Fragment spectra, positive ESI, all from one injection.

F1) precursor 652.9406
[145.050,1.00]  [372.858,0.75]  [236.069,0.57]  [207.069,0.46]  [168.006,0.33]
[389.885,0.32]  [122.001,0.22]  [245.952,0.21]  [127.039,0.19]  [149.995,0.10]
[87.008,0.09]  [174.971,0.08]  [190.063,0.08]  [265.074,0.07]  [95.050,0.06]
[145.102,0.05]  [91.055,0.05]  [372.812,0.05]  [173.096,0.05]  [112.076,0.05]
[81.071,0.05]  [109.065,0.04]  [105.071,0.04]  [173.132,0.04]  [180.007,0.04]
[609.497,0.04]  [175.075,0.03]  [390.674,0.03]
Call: Fragments with one fitting formula: 145.050 C6H9O4+, 127.039 C6H7O3+, 95.050 C6H7O+, 87.008 C3H3O3+. Eluted at 486 s.

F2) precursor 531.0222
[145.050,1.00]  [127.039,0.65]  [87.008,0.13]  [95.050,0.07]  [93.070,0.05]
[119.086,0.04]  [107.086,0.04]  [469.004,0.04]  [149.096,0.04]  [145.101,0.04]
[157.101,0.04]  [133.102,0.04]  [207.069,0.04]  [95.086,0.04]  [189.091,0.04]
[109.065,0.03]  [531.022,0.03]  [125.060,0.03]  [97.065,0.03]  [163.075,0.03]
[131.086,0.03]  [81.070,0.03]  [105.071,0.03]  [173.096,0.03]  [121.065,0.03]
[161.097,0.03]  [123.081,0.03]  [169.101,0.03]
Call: Formula candidates: C23H15O13S+ 0.17. Fragments with one fitting formula: 145.050 C6H9O4+, 127.039 C6H7O3+, 95.050 C6H7O+, 87.008 C3H3O3+. Eluted at 436 s.

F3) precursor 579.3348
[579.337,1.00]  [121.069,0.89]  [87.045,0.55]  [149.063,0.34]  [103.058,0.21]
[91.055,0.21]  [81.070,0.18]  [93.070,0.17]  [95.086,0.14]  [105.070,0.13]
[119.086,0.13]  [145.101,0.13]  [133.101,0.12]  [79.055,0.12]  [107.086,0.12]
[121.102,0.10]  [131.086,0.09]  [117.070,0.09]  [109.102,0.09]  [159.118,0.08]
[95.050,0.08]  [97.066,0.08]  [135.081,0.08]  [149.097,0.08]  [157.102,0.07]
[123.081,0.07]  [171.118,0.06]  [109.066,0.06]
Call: Formula candidates: C32H51O7S+ 0.75. If right, neutral C32H50O7S, [M+H]+. Assuming C32H51O7S+: peaks explained: 171.118 C13H15+, 149.097 C10H13O+, 149.063 C6H13O2S+, 135.081 C9H11O+, 131.086 C10H11+, 123.081 C8H11O+, 121.069 C5H13OS+, 119.086 C9H11+, 117.070 C9H9+, 109.102 C8H13+, 109.066 C7H9O+, 107.086 C8H11+, 105.070 C8H9+, 103.058 C5H11S+, 97.066 C6H9O+, 95.086 C7H11+, 95.050 C6H7O+, 93.070 C7H9+, 91.055 C7H7+, 87.045 C4H7O2+, 81.070 C6H9+, 79.055 C6H7+. Eluted at 603 s.

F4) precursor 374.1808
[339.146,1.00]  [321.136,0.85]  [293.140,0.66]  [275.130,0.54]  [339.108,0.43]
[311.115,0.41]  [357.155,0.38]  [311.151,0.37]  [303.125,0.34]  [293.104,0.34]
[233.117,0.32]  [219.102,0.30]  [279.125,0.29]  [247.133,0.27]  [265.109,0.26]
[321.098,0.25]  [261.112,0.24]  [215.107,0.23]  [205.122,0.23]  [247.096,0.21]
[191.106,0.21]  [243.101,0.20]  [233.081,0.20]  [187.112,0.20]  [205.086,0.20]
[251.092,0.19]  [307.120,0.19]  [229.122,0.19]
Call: Ion C17H28NO8+, likely [M+NH4]+ of C17H24O8; structure open. Eluted at 286 s.

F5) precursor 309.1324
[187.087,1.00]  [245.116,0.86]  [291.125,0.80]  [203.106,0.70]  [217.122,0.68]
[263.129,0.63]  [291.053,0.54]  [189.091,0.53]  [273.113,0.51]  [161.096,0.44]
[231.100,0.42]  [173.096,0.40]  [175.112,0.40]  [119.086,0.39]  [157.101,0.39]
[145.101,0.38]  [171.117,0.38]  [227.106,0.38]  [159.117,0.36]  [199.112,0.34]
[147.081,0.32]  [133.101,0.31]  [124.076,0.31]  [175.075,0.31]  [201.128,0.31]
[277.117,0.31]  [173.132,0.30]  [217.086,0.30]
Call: Neutral losses: 2 H2O to 273.113, CH2O2 + H2O to 245.116, C6H10O5 to 147.081. Fragments with one fitting formula: 173.132 C13H17+, 124.076 C7H10NO+, 119.086 C9H11+. Eluted at 279 s.

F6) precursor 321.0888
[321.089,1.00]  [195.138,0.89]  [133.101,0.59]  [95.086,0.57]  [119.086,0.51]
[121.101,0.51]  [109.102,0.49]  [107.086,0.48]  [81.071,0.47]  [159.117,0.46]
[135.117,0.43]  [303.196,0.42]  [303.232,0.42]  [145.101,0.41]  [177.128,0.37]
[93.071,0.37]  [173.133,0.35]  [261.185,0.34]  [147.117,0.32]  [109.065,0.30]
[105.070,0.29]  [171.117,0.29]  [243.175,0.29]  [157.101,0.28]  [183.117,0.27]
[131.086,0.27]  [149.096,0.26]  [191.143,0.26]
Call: Fragments with one fitting formula: 173.133 C13H17+, 171.117 C13H15+, 149.096 C10H13O+, 147.117 C11H15+, 135.117 C10H15+, 131.086 C10H11+, 119.086 C9H11+, 109.102 C8H13+, 109.065 C7H9O+, 107.086 C8H11+, 105.070 C8H9+, 95.086 C7H11+, 93.071 C7H9+. Eluted at 611 s.

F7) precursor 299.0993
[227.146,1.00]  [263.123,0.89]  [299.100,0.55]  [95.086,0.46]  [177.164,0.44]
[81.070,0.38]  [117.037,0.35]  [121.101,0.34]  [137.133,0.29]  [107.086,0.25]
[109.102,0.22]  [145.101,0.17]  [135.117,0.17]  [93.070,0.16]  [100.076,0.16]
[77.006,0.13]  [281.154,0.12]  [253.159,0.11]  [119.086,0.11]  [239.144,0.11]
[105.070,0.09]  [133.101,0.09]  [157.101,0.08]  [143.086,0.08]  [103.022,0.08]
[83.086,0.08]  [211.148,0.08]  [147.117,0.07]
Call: Neutral losses: HCl to 263.123. Fragments with one fitting formula: 147.117 C11H15+, 143.086 C11H11+, 135.117 C10H15+, 119.086 C9H11+, 109.102 C8H13+, 107.086 C8H11+, 105.070 C8H9+, 100.076 C5H10NO+, 95.086 C7H11+, 93.070 C7H9+, 83.086 C6H11+, 81.070 C6H9+. Eluted at 559 s.

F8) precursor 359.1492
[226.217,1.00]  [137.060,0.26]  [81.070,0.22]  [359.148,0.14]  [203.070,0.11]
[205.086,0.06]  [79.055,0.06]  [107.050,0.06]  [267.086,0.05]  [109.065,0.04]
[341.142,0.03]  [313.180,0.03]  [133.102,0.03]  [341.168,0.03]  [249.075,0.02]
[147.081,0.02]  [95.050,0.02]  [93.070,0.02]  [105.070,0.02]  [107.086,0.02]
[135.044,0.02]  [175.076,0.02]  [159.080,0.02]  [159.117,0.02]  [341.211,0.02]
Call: Composition C20H23O6+; not identified further. Much of the strong signal is not assigned to this ion. Eluted at 538 s.

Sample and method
Source given for the study: environmental samples
Acquired on: Q Exactive
Preparation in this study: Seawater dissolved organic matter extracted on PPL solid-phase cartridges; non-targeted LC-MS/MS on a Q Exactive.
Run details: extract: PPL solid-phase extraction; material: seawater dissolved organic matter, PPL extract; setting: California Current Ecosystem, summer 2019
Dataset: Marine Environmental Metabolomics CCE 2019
